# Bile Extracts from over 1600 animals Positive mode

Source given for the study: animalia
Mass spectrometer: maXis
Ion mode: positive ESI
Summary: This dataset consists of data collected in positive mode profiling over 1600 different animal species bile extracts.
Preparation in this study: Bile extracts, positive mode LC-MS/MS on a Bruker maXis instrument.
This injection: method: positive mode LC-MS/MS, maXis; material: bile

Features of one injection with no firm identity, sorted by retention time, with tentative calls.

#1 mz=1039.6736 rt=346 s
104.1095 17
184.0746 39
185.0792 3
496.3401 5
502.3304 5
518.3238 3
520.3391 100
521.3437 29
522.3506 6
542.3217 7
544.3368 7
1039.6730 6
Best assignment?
Ion formula C52H101N2O14P2+; adduct and structure open. This ion alone may not settle the call. Some main peaks are unassigned, so the spectrum may be mixed.

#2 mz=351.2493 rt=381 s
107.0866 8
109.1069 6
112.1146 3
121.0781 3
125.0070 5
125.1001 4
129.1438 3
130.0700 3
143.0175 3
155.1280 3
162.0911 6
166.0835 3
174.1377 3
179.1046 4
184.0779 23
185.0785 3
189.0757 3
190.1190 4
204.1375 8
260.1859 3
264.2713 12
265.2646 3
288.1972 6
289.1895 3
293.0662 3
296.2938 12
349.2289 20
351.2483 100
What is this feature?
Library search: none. No confident formula. Losses from the precursor: C3H9NO2 to 260.1859. Small ions: 107.0866 C8H11+.

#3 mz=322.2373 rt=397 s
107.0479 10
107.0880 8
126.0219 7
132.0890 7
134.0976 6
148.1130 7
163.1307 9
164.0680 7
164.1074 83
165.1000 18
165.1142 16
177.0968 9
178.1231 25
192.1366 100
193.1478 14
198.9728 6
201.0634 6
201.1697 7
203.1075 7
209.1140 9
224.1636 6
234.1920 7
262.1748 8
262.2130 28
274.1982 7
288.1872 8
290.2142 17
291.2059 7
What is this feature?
Likely formula C19H31NO3 ([M+H]+, ion C19H32NO3+). Estimated probability 0.75.
Peak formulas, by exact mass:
  224.1636 C13H22NO2+
  192.1366 C12H18NO+
  178.1231 C11H16NO+
  164.1074 C10H14NO+
  148.1130 C10H14N+
  134.0976 C9H12N+
  107.0479 C7H7O+

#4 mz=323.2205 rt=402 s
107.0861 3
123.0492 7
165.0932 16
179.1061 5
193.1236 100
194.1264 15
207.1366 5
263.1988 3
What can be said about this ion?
Ion formula probably C19H31O4+. A better scan would help confirm this. Estimated probability 0.72.
Peak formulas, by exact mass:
  207.1366 C13H19O2+
  193.1236 C12H17O2+
  179.1061 C11H15O2+

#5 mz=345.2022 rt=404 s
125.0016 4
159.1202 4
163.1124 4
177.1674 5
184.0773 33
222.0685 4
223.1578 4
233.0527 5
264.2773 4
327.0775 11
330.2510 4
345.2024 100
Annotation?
Ion formula probably C19H30NaO4+. This ion alone may not settle the call.

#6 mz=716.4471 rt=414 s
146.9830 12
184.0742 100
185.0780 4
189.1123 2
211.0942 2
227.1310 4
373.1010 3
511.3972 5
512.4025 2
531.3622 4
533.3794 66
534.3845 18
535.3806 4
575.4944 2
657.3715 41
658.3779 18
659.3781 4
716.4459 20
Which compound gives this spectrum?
Ion formula probably C35H68NNaO10P+. Estimated probability 0.49.
Peak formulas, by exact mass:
  716.4459 precursor
  657.3715 C32H59NaO10P+

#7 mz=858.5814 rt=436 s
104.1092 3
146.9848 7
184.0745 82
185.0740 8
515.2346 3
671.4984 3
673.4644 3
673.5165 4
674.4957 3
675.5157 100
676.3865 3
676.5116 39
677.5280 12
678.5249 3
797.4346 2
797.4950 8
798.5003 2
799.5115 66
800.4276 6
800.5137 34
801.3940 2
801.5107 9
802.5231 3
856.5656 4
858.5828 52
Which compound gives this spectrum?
Likely formula C46H84NO11P ([M+H]+, ion C46H85NO11P+). A better scan would help confirm this. Estimated probability 0.70.
Peak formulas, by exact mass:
  858.5828 precursor
  800.5137 C42H75NO11P+
  799.5115 C43H76O11P+
  146.9848 C4H4O4P+

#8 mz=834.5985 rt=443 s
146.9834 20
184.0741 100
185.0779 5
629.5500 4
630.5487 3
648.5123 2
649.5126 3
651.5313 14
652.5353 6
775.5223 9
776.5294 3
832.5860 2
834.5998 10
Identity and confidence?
Likely the lipid PC 40:6 (C48H84NO8P, [M+H]+). A better scan would help confirm this. Estimated probability 0.84.
Peak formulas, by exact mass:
  834.5998 precursor
  775.5223 C45H76O8P+
  146.9834 C4H4O4P+
